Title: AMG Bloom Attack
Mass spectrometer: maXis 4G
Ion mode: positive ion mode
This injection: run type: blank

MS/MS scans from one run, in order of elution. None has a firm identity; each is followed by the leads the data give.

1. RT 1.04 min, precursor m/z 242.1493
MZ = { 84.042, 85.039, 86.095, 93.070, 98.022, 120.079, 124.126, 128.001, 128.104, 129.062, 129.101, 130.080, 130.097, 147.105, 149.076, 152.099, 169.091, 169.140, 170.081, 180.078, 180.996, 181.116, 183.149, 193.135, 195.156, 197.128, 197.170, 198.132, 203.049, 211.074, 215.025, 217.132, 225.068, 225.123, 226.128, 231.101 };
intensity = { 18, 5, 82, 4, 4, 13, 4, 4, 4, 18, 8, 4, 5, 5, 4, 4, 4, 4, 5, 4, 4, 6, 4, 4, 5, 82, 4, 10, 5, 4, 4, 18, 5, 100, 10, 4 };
assignment = ["", "C3H5N2O+", "C5H12N+", "C7H9+", "", "C8H10N+", "", "", "", "", "C6H13N2O+", "", "C5H12N3O+", "", "", "", "", "", "C8H12NO3+ (C3H8N2 lost)", "", "", "", "", "", "", "C10H17N2O2+ (CH3NO lost)", "", "", "", "", "", "", "", "C11H17N2O3+ (NH3 lost)", "", ""]
Best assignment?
[M+H]+ of C11H19N3O3; a weak lead is CC(C)CC1NC(=O)C(CCC(N)=O)NC1=O or something close to it. Confidence 0.66.
Possible structures for C11H19N3O3 [M+H]+ (probability): CC(C)CC1NC(=O)C(CCC(N)=O)NC1=O 0.66 | 3-(5-butan-2-yl-3,6-dioxopiperazin-2-yl)propanamide, CCC(C)C1NC(=O)C(CCC(N)=O)NC1=O (in silico) 0.03 | something else 0.31

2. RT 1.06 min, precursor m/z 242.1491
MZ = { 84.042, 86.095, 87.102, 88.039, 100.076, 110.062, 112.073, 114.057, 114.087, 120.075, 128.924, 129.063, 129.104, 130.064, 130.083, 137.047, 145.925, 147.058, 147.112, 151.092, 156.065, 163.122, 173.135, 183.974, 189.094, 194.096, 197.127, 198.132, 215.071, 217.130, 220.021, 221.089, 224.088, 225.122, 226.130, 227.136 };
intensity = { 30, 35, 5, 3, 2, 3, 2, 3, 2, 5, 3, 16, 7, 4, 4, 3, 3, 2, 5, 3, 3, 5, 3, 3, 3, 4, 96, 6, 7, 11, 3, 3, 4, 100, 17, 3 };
assignment = ["", "C5H12N+", "", "", "", "", "", "", "", "C3H10N3O2+", "", "", "", "", "", "", "", "", "C6H15N2O2+ (C5H5NO lost)", "", "", "C10H15N2+ (CH5NO3 lost)", "", "", "", "", "C10H17N2O2+ (CH3NO lost)", "", "", "", "", "", "", "C11H17N2O3+ (NH3 lost)", "", ""]
Annotation?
[M+H]+ of C11H19N3O3; a weak lead is CC(C)CC1NC(=O)C(CCC(N)=O)NC1=O or something close to it. Likely class: Carboxylic acids and derivatives. Confidence 0.60.
Possible structures for C11H19N3O3 [M+H]+ (probability): CC(C)CC1NC(=O)C(CCC(N)=O)NC1=O 0.60 | 3-(5-butan-2-yl-3,6-dioxopiperazin-2-yl)propanamide, CCC(C)C1NC(=O)C(CCC(N)=O)NC1=O (in silico) 0.03 | something else 0.37

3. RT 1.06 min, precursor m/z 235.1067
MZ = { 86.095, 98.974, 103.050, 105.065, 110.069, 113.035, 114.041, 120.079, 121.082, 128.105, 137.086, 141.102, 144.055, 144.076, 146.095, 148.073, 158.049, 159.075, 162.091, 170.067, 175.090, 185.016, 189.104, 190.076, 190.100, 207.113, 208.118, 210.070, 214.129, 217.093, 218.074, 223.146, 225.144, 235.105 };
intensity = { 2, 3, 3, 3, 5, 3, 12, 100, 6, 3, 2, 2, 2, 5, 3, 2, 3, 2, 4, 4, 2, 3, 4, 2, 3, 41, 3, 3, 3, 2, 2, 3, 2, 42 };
assignment = ["", "", "", "", "", "", "", "C8H10N+", "", "", "", "", "", "", "", "", "", "", "C10H12NO+ (C2H3NO2 lost)", "", "", "", "", "", "", "C11H15N2O2+ (CO lost)", "", "", "", "", "", "", "", "C12H15N2O3+ (precursor)"]
What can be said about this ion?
C12H15N2O3+; most likely C12H14N2O3 as [M+H]+. No structure assigned. Confidence 0.75.
Possible structures for C12H14N2O3 [M+H]+ (probability): CYCLO(-PHE-SER), O=C1NC(Cc2ccccc2)C(=O)NC1CO 0.34 | NC1C(=O)NC(Cc2ccccc2)COC1=O (in silico) 0.03 | something else 0.63

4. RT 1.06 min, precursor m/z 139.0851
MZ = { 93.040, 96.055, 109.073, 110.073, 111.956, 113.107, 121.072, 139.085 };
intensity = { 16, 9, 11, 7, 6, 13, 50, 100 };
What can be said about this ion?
Composition C7H11N2O+; not identified further. This scan alone may not settle the call.

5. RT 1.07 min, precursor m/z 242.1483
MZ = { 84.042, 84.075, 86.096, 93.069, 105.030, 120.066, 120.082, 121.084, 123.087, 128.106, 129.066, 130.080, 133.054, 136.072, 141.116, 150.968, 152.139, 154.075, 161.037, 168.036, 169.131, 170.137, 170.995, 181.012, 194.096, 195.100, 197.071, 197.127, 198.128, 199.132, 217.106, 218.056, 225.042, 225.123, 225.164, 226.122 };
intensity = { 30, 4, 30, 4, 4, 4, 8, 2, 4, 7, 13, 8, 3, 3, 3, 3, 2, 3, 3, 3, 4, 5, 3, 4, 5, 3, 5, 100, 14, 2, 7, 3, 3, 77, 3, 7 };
assignment = ["", "", "C5H12N+", "", "", "", "C8H10N+", "", "", "C7H14NO+", "C5H9N2O2+", "", "", "", "", "", "", "", "", "", "", "", "", "", "", "", "", "C10H17N2O2+ (CH3NO lost)", "", "", "", "", "", "C11H17N2O3+ (NH3 lost)", "", ""]
Identity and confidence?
[M+H]+ of C11H19N3O3; a weak lead is CC(C)CC1NC(=O)C(CCC(N)=O)NC1=O or something close to it. Confidence 0.59.
Possible structures for C11H19N3O3 [M+H]+ (probability): CC(C)CC1NC(=O)C(CCC(N)=O)NC1=O 0.59 | 3-(5-butan-2-yl-3,6-dioxopiperazin-2-yl)propanamide, CCC(C)C1NC(=O)C(CCC(N)=O)NC1=O (in silico) 0.03 | something else 0.38

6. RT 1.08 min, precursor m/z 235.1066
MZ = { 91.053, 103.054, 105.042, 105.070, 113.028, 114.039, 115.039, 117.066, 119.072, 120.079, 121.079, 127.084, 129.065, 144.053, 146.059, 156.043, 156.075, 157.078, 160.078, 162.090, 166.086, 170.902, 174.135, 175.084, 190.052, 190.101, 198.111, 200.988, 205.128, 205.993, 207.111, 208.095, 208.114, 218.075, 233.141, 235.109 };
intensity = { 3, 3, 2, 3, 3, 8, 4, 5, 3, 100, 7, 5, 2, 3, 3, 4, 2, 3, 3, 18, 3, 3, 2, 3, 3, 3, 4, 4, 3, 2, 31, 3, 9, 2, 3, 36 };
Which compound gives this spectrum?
Composition C12H15N2O3+; not identified further.

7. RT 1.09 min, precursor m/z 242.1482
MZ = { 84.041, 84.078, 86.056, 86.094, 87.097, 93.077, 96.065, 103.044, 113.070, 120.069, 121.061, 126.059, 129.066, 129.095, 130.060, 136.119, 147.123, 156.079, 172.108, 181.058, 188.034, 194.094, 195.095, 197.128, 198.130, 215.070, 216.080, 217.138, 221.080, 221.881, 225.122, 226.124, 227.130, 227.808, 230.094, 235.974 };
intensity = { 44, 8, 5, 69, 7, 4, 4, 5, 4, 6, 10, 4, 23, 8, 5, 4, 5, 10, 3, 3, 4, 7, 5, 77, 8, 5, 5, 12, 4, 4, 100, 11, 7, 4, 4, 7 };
assignment = ["", "", "", "", "", "", "", "", "C5H9N2O+", "", "C3H9N2O3+", "", "C5H9N2O2+", "", "C4H8N3O2+", "", "", "", "", "", "", "", "", "C10H17N2O2+ (CH3NO lost)", "", "", "", "", "", "", "C11H17N2O3+ (NH3 lost)", "", "", "", "", ""]
Annotation?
[M+H]+ of C11H19N3O3; a weak lead is CC(C)CC1NC(=O)C(CCC(N)=O)NC1=O or something close to it. This scan alone may not settle the call. Confidence 0.63.
Possible structures for C11H19N3O3 [M+H]+ (probability): CC(C)CC1NC(=O)C(CCC(N)=O)NC1=O 0.63 | something else 0.37

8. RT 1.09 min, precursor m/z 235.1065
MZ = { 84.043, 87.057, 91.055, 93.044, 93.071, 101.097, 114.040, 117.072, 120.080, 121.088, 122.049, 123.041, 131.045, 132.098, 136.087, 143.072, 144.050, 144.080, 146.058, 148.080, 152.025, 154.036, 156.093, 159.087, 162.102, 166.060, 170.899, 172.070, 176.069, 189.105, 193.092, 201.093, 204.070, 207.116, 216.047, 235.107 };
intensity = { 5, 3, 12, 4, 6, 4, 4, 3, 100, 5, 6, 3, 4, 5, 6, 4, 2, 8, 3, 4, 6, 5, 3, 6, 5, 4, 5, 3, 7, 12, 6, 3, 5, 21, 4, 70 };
assignment = ["C4H6NO+", "", "C7H7+", "", "C7H9+", "", "", "", "C8H10N+", "", "", "", "C4H7N2O3+", "", "", "C7H11O3+ (C5H4N2 lost)", "", "C10H10N+ (C2H5NO3 lost)", "", "", "", "", "", "", "", "", "", "", "C10H10NO2+ (C2H5NO lost)", "", "", "", "", "", "", "C12H15N2O3+ (precursor)"]
What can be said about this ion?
[M+H]+ of C12H14N2O3; a weak lead is CYCLO(-PHE-SER), O=C1NC(Cc2ccccc2)C(=O)NC1CO or something close to it. This scan alone may not settle the call. Confidence 0.69.
Possible structures for C12H14N2O3 [M+H]+ (probability): CYCLO(-PHE-SER), O=C1NC(Cc2ccccc2)C(=O)NC1CO 0.69 | something else 0.31
